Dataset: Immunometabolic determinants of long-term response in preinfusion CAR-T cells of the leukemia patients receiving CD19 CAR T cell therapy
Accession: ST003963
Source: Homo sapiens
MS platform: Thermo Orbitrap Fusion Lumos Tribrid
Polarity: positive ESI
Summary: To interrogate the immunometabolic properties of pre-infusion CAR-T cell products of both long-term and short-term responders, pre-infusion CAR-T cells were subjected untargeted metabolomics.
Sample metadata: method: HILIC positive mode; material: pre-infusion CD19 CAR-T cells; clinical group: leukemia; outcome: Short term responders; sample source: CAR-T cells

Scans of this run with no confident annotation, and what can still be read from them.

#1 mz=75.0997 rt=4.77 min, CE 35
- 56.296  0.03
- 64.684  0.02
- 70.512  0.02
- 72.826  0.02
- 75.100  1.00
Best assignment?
Best ion formula, uncertain: C4H12N+. The selected precursor is its M+1 isotope peak.

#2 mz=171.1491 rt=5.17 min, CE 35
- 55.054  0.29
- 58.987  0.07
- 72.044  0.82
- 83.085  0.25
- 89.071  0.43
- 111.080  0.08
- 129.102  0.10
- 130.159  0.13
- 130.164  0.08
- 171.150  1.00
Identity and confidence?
Losses from the precursor: C3H6 to 129.102. Tentatively 3-Cyclohexyl-1,1-dimethylurea, CN(C)C(=O)NC1CCCCC1 (C9H18N2O, [M+H]+). Estimated probability 0.51.
Possible structures for C9H18N2O [M+H]+ (probability): 3-Cyclohexyl-1,1-dimethylurea, CN(C)C(=O)NC1CCCCC1 (51%); not listed (49%)

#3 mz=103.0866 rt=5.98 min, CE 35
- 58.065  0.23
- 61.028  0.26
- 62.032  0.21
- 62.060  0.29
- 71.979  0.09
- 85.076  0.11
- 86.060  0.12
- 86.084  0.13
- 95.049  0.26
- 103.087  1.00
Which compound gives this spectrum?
Losses from the precursor: NH3 to 86.060, H2O to 85.076, CH3NO to 58.065. Composition C4H11N2O+; not identified further.

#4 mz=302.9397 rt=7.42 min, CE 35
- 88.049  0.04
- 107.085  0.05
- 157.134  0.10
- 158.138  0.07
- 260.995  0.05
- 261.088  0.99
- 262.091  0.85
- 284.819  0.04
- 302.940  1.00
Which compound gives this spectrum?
Formula: undetermined. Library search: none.

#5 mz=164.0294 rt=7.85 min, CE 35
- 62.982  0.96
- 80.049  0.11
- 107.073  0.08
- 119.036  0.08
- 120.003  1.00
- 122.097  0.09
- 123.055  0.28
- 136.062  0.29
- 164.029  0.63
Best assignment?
Formula: undetermined. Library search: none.

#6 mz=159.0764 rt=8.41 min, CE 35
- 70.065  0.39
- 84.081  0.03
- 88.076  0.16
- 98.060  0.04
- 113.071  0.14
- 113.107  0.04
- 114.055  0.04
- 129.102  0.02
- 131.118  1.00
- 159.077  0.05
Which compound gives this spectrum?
Ion C6H11N2O3+, likely [M+H]+ of C6H10N2O3; structure open. Some main peaks are unassigned, so the spectrum may be mixed. The spectrum may be mixed.

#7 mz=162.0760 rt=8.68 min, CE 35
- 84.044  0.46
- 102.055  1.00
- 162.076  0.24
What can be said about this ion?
Losses from the precursor: C2H4O2 to 102.055. Ion C6H12NO4+, likely [M+H]+ of C6H11NO4; structure open. Likely class: Carboxylic acids and derivatives. Estimated probability 0.83.

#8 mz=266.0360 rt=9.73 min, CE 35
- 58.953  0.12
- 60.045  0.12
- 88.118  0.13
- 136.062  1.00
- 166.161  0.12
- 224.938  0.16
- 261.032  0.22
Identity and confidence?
Low-mass fragments fit 136.062 C5H6N5+, 60.045 C2H6NO+. Possible markers: 136.062 (protonated adenine). Formula: undetermined. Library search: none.

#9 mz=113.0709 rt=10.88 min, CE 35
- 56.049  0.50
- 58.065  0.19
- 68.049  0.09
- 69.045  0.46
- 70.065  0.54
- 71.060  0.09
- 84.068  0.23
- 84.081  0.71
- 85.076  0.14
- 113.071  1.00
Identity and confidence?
Losses from the precursor: HNCO to 70.065. Composition C5H9N2O+; not identified further. Estimated probability 1.00. The spectrum may be mixed.

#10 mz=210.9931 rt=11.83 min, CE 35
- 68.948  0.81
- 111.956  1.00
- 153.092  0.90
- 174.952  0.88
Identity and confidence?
Likely inorganic or metal-containing ion. Estimated probability 0.65.

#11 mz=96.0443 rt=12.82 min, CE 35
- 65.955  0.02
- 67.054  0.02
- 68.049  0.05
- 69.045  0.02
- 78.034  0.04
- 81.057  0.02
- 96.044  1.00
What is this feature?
Losses from the precursor: H2O to 78.034, CO to 68.049. Ion C5H6NO+, likely [M+H]+ of C5H5NO; structure open. This scan alone may not settle the call. Estimated probability 0.93.
Possible structures for C5H5NO [M+H]+ (probability): 2-Pyridone, O=c1cccc[nH]1 (33%); 4-Pyridinol, O=c1cc[nH]cc1 (7%); 3-hydroxypyridine, Oc1cccnc1 (6%); not listed (54%)

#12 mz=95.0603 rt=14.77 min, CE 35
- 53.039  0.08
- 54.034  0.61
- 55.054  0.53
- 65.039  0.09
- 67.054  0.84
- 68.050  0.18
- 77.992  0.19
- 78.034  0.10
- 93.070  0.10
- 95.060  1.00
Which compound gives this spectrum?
Losses from the precursor: NH3 to 78.034, HCN to 68.050. Composition C5H7N2+; not identified further. Possibly formed in the source. Estimated probability 0.99.
